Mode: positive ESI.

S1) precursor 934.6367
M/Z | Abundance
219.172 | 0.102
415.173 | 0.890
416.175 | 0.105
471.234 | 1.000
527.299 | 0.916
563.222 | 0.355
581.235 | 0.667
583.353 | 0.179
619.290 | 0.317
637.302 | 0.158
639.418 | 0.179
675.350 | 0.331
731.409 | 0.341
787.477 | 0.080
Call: [M+NH4]+ of C56H84O10; best candidate, uncertain: CC(C)(C)c1cc(CCC(=O)OCC(CO)(COC(=O)CCc2cc(C(C)(C)C)c(O)c(C(C)(C)C)c2)COC(=O)CCc2cc(C(C)(C)C)c(O)c(C(C)(C)C)c2)cc(C(C)(C)C)c1O. Confidence 0.69. It comes off at 23.1 min.
Fragment ions: m/z 219.172 C15H23O+; m/z 415.173 C23H27O7+; m/z 471.234 C27H35O7+; m/z 527.299 C31H43O7+; m/z 581.235 C32H37O10+; m/z 637.302 C36H45O10+; m/z 639.418 C39H59O7+
Possible structures for C56H84O10 [M+NH4]+ (probability): CC(C)(C)c1cc(CCC(=O)OCC(CO)(COC(=O)CCc2cc(C(C)(C)C)c(O)c(C(C)(C)C)c2)COC(=O)CCc2cc(C(C)(C)C)c(O)c(C(C)(C)C)c2)cc(C(C)(C)C)c1O (0.69); not listed (0.31)

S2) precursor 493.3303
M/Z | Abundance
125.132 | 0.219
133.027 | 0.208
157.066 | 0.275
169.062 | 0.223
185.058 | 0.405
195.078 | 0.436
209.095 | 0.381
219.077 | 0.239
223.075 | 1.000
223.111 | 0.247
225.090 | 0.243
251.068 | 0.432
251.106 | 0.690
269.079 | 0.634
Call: Small ions: 125.132 C9H17+. Candidate ion formulas, none certain: C24H49N2O6S+ 0.13. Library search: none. It comes off at 23.2 min.

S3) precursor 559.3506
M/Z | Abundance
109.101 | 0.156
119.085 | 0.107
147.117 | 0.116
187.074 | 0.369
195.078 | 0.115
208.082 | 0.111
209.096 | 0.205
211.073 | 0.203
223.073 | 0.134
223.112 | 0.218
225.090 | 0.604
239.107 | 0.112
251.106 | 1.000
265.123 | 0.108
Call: Small ions: 147.117 C11H15+, 119.085 C9H11+, 109.101 C8H13+. Candidate ion formulas, none certain: C28H52N2O7P+ 0.09. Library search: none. It comes off at 23.2 min.

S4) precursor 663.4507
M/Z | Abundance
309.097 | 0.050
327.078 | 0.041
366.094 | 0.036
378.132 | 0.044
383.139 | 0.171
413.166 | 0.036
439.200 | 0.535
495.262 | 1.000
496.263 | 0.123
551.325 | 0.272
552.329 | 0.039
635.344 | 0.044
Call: No confident formula. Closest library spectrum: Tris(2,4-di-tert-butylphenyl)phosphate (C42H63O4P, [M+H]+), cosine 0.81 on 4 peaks; too weak to name it. It comes off at 23.1 min.

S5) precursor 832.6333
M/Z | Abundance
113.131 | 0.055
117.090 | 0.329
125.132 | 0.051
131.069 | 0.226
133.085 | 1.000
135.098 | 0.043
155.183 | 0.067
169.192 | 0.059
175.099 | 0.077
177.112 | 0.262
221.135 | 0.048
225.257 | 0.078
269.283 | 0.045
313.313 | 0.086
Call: [M+NH4]+ of C42H86O14; a weak lead is CCCCCCCCCCCCCCCCOCCOCCOCCOCCOCCOCCOCCOCCOCCOCCOCCOCCOCCO or something close to it. Likely class: Organooxygen compounds. Confidence 0.54. It comes off at 23.3 min.
Fragment ions: m/z 113.131 C8H17+; m/z 117.090 C6H13O2+; m/z 125.132 C9H17+; m/z 131.069 C6H11O3+; m/z 133.085 C6H13O3+; m/z 177.112 C8H17O4+; m/z 225.257 C16H33+; m/z 269.283 C18H37O+
Possible structures for C42H86O14 [M+NH4]+ (probability): CCCCCCCCCCCCCCCCOCCOCCOCCOCCOCCOCCOCCOCCOCCOCCOCCOCCOCCO (0.54); not listed (0.46)

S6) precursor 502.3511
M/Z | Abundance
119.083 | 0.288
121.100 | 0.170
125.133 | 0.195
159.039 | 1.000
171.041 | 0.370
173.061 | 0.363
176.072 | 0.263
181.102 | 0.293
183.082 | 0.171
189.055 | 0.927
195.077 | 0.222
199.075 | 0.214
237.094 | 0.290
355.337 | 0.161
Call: Small ions: 125.133 C9H17+. No confident formula. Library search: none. It comes off at 22.9 min.

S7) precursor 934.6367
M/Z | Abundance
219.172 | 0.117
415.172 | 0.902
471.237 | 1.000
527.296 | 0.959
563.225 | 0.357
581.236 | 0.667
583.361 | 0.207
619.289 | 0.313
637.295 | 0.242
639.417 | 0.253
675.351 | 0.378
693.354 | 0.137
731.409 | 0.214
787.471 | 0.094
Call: [M+NH4]+ of C56H84O10; best candidate, uncertain: CC(C)(C)c1cc(CCC(=O)OCC(CO)(COC(=O)CCc2cc(C(C)(C)C)c(O)c(C(C)(C)C)c2)COC(=O)CCc2cc(C(C)(C)C)c(O)c(C(C)(C)C)c2)cc(C(C)(C)C)c1O. Confidence 0.69. It comes off at 23.0 min.
Fragment ions: m/z 219.172 C15H23O+; m/z 415.172 C23H27O7+; m/z 471.237 C27H35O7+; m/z 527.296 C31H43O7+; m/z 581.236 C32H37O10+; m/z 583.361 C35H51O7+; m/z 637.295 C36H45O10+; m/z 639.417 C39H59O7+; m/z 693.354 C40H53O10+
Possible structures for C56H84O10 [M+NH4]+ (probability): CC(C)(C)c1cc(CCC(=O)OCC(CO)(COC(=O)CCc2cc(C(C)(C)C)c(O)c(C(C)(C)C)c2)COC(=O)CCc2cc(C(C)(C)C)c(O)c(C(C)(C)C)c2)cc(C(C)(C)C)c1O (0.69); not listed (0.31)

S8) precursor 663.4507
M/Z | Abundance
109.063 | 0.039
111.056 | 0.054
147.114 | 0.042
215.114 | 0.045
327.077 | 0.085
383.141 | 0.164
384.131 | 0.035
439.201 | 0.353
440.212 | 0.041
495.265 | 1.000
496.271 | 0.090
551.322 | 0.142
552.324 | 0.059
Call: Small ions: 111.056 C5H7N2O+. No confident formula. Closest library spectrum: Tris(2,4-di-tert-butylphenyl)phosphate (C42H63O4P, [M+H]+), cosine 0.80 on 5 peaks; too weak to name it. It comes off at 23.2 min.

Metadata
Species named by the depositors: Environmental
Acquired on: Agilent 6545 LC/Q-TOF
Treatment: Dantrolene
Medium: GAM medium
Project: Drug metabolism by the human gut microbiome
Accession: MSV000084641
